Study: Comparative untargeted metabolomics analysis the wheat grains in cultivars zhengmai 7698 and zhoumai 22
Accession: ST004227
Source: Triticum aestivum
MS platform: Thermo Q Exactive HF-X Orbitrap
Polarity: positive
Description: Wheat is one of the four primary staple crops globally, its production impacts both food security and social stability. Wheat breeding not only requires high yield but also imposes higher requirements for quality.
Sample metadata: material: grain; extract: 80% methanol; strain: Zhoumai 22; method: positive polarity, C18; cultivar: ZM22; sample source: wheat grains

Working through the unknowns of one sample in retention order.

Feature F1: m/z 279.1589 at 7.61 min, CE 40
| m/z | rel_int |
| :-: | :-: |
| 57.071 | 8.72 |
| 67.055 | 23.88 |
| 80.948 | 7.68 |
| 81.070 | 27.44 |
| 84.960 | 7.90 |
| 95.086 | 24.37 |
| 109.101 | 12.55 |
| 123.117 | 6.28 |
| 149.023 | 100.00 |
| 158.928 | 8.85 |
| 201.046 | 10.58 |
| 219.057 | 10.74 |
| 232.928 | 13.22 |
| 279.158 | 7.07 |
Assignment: The ion is C16H23O4+. A better scan would help confirm this. The spectrum may be mixed.
Peaks: 279.158: C16H23O4+ (precursor) | 149.023: C8H5O3+ (loss of C8H18O) | 123.117: C9H15+ (loss of C7H8O4) | 109.101: C8H13+ (loss of C8H10O4) | 95.086: C7H11+ (loss of C9H12O4) | 81.070: C6H9+ (loss of C10H14O4) | 67.055: C5H7+ | 57.071: C4H9+

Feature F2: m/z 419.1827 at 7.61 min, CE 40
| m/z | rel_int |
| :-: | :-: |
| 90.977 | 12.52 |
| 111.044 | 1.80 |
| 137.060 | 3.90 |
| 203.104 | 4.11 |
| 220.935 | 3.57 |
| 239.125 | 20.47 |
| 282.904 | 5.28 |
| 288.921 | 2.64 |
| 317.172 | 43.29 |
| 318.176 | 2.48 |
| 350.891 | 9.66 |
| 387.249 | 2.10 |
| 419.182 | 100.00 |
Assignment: Best ion formula, uncertain: C24H28NaO5+. Another ion of the same compound would help confirm this. The spectrum may be mixed.

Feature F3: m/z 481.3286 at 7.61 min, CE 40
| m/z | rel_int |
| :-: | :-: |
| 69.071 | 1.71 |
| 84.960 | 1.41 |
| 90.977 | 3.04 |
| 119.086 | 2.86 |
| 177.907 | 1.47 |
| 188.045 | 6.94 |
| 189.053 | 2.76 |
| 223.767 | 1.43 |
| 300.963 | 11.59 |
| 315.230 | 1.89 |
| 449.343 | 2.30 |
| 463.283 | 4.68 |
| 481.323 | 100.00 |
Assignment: Low-mass fragments fit 119.086 C9H11+, 69.071 C5H9+.

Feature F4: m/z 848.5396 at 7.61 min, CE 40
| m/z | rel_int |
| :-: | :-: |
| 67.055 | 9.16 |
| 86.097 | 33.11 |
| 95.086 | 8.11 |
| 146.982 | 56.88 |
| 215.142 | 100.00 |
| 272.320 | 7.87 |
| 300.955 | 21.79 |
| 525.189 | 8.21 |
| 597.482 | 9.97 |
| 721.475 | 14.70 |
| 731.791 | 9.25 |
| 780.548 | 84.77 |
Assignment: Low-mass fragments fit 95.086 C7H11+, 86.097 C5H12N+, 67.055 C5H7+. Possible markers: 86.097 (leucine or isoleucine immonium).

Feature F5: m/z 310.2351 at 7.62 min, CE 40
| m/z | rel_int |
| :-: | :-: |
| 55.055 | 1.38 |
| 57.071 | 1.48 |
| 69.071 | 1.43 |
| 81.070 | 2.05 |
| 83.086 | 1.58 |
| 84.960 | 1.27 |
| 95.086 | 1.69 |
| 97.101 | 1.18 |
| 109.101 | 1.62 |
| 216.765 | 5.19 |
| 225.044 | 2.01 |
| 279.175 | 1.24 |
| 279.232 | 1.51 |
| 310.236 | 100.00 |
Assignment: Low-mass fragments fit 109.101 C8H13+, 97.101 C7H13+, 95.086 C7H11+, 83.086 C6H11+, 81.070 C6H9+, 69.071 C5H9+, 57.071 C4H9+, 55.055 C4H7+.

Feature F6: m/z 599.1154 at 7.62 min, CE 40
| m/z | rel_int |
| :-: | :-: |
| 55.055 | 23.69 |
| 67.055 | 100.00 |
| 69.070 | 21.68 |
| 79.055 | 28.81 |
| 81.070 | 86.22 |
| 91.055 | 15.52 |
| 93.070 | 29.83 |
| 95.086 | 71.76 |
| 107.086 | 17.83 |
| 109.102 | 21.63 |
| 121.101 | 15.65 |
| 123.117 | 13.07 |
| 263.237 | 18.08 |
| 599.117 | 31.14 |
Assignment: Low-mass fragments fit 123.117 C9H15+, 121.101 C9H13+, 109.102 C8H13+, 107.086 C8H11+, 95.086 C7H11+, 93.070 C7H9+, 91.055 C7H7+, 81.070 C6H9+, 79.055 C6H7+, 69.070 C5H9+, 67.055 C5H7+, 55.055 C4H7+. Possible markers: 91.055 (benzyl or tropylium). Tentative formulas, best first: C30H24NaO12+, score 0.23. The spectrum may be mixed.

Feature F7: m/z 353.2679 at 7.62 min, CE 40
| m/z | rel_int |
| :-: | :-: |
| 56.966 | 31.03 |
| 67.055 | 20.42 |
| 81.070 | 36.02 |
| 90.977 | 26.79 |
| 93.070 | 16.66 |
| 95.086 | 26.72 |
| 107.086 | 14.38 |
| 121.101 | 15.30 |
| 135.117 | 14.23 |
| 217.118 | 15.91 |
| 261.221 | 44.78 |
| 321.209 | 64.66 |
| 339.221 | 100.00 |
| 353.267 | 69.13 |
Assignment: Best ion formula, uncertain: C21H37O4+. The spectrum may be mixed.

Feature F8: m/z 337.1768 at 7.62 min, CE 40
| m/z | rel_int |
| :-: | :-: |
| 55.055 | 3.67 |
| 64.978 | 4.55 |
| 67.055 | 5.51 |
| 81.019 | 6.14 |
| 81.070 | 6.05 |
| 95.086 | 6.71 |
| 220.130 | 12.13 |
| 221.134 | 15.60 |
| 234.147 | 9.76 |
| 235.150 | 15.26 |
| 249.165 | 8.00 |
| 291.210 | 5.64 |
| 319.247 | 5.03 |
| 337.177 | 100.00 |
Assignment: Best ion formula, uncertain: C20H26NaO3+. Another ion of the same compound would help confirm this. The spectrum may be mixed.

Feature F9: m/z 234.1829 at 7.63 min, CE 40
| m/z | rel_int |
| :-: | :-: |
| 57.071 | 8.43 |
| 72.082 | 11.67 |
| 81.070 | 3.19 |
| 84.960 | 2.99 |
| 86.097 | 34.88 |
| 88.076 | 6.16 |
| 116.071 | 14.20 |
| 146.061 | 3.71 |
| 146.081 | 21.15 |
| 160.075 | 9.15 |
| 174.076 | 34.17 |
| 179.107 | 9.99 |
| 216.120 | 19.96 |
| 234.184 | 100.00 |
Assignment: The ion is C13H25NNaO+. Another ion of the same compound would help confirm this.

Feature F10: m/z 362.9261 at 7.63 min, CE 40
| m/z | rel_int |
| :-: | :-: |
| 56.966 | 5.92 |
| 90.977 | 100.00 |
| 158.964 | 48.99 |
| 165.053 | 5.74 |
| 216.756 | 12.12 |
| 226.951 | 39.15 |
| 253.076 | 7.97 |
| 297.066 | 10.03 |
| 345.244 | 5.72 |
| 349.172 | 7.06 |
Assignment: Likely inorganic or metal-containing ion. The spectrum may be mixed.

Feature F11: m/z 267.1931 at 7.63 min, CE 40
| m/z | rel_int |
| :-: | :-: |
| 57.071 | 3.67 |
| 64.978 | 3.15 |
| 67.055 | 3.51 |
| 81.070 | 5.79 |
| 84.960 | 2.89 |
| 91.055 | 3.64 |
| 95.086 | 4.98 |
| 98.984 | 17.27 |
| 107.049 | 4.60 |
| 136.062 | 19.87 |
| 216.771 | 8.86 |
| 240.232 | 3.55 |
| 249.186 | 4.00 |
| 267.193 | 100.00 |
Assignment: Low-mass fragments fit 136.062 C5H6N5+, 67.055 C5H7+. Possible markers: 136.062 (protonated adenine). The spectrum may be mixed.

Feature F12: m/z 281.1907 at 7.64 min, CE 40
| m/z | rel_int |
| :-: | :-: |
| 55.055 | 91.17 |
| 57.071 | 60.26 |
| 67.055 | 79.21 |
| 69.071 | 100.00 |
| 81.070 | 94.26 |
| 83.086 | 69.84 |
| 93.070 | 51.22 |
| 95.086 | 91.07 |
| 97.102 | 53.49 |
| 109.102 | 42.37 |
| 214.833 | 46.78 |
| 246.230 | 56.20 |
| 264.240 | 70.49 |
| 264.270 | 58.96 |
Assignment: Low-mass fragments fit 109.102 C8H13+, 97.102 C7H13+, 95.086 C7H11+, 93.070 C7H9+, 83.086 C6H11+, 81.070 C6H9+, 69.071 C5H9+, 67.055 C5H7+, 57.071 C4H9+, 55.055 C4H7+. The spectrum may be mixed.

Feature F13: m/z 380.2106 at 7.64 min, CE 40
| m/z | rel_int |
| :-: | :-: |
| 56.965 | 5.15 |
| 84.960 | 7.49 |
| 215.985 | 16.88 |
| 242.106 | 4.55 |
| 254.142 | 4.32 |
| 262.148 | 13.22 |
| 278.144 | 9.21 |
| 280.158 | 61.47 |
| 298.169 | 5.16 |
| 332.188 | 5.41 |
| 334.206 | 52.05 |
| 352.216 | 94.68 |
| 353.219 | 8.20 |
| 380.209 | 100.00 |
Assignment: Mass differences fit CO to 352.216, CH2O2 to 334.206. Tentative formulas, best first: C17H34NO6S+, score 0.84. If right, neutral C17H33NO6S, [M+H]+. Under C17H34NO6S+: main product ions: 352.216 C16H34NO5S+, 334.206 C16H32NO4S+, 332.188 C16H30NO4S+, 298.169 C12H28NO5S+, 280.158 C12H26NO4S+, 278.144 C12H24NO4S+, 262.148 C12H24NO3S+, 254.142 C10H24NO4S+, 242.106 C8H20NO5S+.

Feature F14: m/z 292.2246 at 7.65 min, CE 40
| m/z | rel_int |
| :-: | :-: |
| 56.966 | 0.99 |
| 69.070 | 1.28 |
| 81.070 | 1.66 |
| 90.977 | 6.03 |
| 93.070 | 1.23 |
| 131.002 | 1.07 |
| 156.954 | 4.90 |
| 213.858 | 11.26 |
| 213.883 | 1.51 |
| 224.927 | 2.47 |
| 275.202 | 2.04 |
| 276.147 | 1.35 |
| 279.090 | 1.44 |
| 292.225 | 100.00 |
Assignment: Low-mass fragments fit 81.070 C6H9+, 69.070 C5H9+.

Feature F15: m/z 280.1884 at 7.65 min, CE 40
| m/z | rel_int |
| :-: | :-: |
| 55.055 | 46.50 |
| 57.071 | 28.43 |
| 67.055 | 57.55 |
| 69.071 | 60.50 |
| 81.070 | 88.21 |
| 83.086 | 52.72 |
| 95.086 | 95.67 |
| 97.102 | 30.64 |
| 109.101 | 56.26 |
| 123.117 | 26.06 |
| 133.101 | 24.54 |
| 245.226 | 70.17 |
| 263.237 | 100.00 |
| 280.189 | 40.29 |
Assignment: Low-mass fragments fit 123.117 C9H15+, 109.101 C8H13+, 97.102 C7H13+, 95.086 C7H11+, 83.086 C6H11+, 81.070 C6H9+, 69.071 C5H9+, 67.055 C5H7+, 57.071 C4H9+, 55.055 C4H7+. The spectrum may be mixed.
